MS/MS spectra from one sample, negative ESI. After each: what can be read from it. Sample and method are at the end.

add_spectrum(Spectrum=1, Precursor=141.0170, CollisionEnergy=77, Charge="1-", mz=[59.014], intensity=[100], ion=["C2H3O2-"])
Result: Tentative composition C4H6NaO4-. Another ion of the same compound would help confirm this. Elutes at 4.9 min.

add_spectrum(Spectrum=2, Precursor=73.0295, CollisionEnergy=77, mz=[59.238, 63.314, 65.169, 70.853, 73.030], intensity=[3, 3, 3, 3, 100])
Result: The ion is C3H5O2-. A better scan would help confirm this. Elutes at 5.0 min.

add_spectrum(Spectrum=3, Precursor=274.0932, CollisionEnergy=77, Charge="1-", mz=[58.031, 67.403, 77.721, 89.025, 95.439, 162.585, 274.093], intensity=[10, 10, 10, 100, 9, 8, 50], ion=["C2H4NO-", "", "", "C3H5O3-", "", "", "C11H16NO7- precursor"])
Result: C11H16NO7-; most likely C11H17NO7 as [M-H]-. No structure assigned. Elutes at 5.0 min.
Chance of each structure for C11H17NO7 [M-H]-: CC(O)=NC1C2OCC(O2)C(O)C1OC(C)C(=O)O 41%; CC(=O)NC1C2COC(O2)C(O)C1OC(C)C(=O)O 9%; something else 50%

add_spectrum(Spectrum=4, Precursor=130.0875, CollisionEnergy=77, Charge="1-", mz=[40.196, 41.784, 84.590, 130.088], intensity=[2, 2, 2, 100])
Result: The ion is C6H12NO2-. A better scan would help confirm this. Elutes at 4.9 min.

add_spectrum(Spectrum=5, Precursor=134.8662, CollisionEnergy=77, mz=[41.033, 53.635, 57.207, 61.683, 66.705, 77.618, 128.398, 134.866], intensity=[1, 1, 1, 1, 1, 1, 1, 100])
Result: Reads as inorganic or metal-containing ion. A better scan would help confirm this. Elutes at 4.9 min.

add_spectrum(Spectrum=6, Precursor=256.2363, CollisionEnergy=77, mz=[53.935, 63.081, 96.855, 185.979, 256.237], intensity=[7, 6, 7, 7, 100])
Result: Tentative composition C16H31O2-. What was isolated is the M+1 isotope of that ion. Elutes at 4.9 min.

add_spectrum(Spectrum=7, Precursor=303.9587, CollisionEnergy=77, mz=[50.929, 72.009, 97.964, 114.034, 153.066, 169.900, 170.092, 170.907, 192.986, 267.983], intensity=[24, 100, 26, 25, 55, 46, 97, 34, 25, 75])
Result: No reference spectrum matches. No confident formula. Losses from the precursor: HCl to 267.983. Elutes at 5.0 min.

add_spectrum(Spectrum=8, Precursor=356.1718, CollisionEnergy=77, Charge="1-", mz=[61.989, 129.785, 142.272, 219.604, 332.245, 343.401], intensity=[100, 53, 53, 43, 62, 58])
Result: Tentative composition C17H26NO7-. Some main peaks are unassigned, so the spectrum may be mixed. Elutes at 4.9 min.

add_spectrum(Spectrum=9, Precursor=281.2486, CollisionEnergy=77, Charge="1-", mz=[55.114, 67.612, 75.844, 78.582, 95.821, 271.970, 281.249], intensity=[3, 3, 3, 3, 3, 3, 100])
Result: The ion is C18H33O2-. A better scan would help confirm this. Elutes at 4.9 min.

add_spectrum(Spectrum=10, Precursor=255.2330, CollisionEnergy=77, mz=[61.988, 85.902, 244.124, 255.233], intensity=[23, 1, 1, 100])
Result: The ion is C16H31O2-. Elutes at 4.9 min.

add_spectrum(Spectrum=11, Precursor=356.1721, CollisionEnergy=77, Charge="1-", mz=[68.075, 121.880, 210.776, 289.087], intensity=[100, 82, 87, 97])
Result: Tentative composition C17H26NO7-. A better scan would help confirm this. Some main peaks are unassigned, so the spectrum may be mixed. Elutes at 4.9 min.

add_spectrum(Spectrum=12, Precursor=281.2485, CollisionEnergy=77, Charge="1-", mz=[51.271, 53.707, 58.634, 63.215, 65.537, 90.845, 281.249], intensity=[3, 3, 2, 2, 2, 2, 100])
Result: The ion is C18H33O2-. A better scan would help confirm this. Elutes at 5.0 min.

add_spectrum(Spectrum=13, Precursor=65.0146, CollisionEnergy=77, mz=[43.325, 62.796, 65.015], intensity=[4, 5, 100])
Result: Tentative composition C3HN2-. A better scan would help confirm this. Elutes at 4.9 min.

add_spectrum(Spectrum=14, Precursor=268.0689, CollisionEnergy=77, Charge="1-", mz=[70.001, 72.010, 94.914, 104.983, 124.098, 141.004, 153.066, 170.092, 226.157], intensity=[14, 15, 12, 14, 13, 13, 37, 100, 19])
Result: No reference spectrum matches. No confident formula. Losses from the precursor: H3PO4 to 170.092. Elutes at 4.9 min.

add_spectrum(Spectrum=15, Precursor=265.0749, CollisionEnergy=77, Charge="1-", mz=[57.562, 59.014, 93.545, 96.960, 144.785, 174.153], intensity=[12, 100, 11, 25, 11, 11], ion=["", "C2H3O2-", "", "HO4S-", "", ""])
Result: C10H17O6S-; most likely C10H18O6S as [M-H]-. No structure assigned. A better scan would help confirm this. Elutes at 4.9 min.

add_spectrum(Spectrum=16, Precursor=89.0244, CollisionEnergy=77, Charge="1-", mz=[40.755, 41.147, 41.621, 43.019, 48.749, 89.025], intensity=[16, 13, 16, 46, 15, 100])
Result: The ion is C3H5O3-. A better scan would help confirm this. Elutes at 5.0 min.

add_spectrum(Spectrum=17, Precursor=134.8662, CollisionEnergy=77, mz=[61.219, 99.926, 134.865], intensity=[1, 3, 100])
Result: Reads as inorganic or metal-containing ion. A better scan would help confirm this. Elutes at 5.0 min.

add_spectrum(Spectrum=18, Precursor=274.0934, CollisionEnergy=77, Charge="1-", mz=[65.342, 71.229, 89.025, 92.753, 94.008, 274.094], intensity=[13, 15, 100, 15, 15, 47], ion=["", "", "C3H5O3-", "", "", "C11H16NO7- precursor"])
Result: C11H16NO7-; most likely C11H17NO7 as [M-H]-. No structure assigned. A better scan would help confirm this. Elutes at 4.9 min.
Chance of each structure for C11H17NO7 [M-H]-: CC(O)=NC1C2OCC(O2)C(O)C1OC(C)C(=O)O 39%; CC(=O)NC1C2COC(O2)C(O)C1OC(C)C(=O)O 6%; something else 55%

add_spectrum(Spectrum=19, Precursor=141.0170, CollisionEnergy=77, Charge="1-", mz=[59.014], intensity=[100], ion=["C2H3O2-"])
Result: Tentative composition C4H6NaO4-. Another ion of the same compound would help confirm this. Elutes at 5.0 min.

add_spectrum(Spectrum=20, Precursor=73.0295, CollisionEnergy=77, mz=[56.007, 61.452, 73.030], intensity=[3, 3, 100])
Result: Tentative composition C3H5O2-. A better scan would help confirm this. Elutes at 4.9 min.

add_spectrum(Spectrum=21, Precursor=227.1038, CollisionEnergy=77, Charge="1-", mz=[82.030, 116.071, 127.088, 183.114, 183.150, 227.104], intensity=[30, 9, 31, 100, 11, 42], ion=["C4H4NO-", "C5H10NO2-", "C6H11N2O-", "C9H15N2O2-", "", "C10H15N2O4- precursor"])
Result: Likely Pyroglutamylvaline, CC(C)C(NC(=O)C1CCC(=O)N1)C(=O)O or a close isomer (C10H16N2O4, [M-H]-). Class: Carboxylic acids and derivatives. Elutes at 5.0 min.
Chance of each structure for C10H16N2O4 [M-H]-: Pyroglutamylvaline, CC(C)C(NC(=O)C1CCC(=O)N1)C(=O)O 85%; 2-[(5-oxopyrrolidine-2-carbonyl)amino]pentanoic acid, CCCC(NC(=O)C1CCC(=O)N1)C(=O)O 4%; something else 11%

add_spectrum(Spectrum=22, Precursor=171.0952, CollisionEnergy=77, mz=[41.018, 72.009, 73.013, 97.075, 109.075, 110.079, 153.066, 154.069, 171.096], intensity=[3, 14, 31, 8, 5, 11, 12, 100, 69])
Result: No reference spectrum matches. No confident formula. Losses from the precursor: NH3 to 154.069. Elutes at 4.9 min.

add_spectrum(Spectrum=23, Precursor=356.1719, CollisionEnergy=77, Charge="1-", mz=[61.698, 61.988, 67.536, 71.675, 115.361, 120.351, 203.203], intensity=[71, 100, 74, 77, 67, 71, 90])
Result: Tentative composition C17H26NO7-. A better scan would help confirm this. Some main peaks are unassigned, so the spectrum may be mixed. Elutes at 5.0 min.

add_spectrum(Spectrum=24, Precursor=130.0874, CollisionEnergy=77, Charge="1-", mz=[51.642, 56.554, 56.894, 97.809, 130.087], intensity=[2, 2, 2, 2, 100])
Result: The ion is C6H12NO2-. A better scan would help confirm this. Elutes at 4.9 min.

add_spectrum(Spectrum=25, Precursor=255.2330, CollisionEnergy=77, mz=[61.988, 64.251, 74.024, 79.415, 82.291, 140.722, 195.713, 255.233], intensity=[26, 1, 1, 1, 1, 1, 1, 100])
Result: The ion is C16H31O2-. A better scan would help confirm this. Elutes at 4.9 min.

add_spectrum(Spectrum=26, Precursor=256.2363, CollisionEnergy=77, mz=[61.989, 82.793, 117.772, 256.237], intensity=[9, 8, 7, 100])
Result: Tentative composition C16H31O2-. What was isolated is the M+1 isotope of that ion. Elutes at 5.0 min.

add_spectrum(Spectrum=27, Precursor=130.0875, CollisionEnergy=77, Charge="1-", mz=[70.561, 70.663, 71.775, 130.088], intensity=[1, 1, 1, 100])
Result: The ion is C6H12NO2-. A better scan would help confirm this. Elutes at 5.0 min.

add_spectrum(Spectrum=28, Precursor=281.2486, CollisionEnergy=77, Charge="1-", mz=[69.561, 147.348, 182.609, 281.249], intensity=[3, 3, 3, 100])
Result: The ion is C18H33O2-. A better scan would help confirm this. Elutes at 4.9 min.

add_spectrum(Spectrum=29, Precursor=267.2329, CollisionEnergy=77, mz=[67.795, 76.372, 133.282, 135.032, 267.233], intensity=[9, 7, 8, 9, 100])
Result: The ion is C17H31O2-. A better scan would help confirm this. Elutes at 4.9 min.

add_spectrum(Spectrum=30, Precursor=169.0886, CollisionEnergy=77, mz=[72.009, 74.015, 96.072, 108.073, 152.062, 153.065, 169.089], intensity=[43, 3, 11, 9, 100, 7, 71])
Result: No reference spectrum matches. No confident formula. Losses from the precursor: NH3 to 152.062. Elutes at 5.0 min.

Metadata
Instrument: Thermo Orbitrap Exploris 240
Run type: pooled QC
Sample: material: Bacterial cells
Study: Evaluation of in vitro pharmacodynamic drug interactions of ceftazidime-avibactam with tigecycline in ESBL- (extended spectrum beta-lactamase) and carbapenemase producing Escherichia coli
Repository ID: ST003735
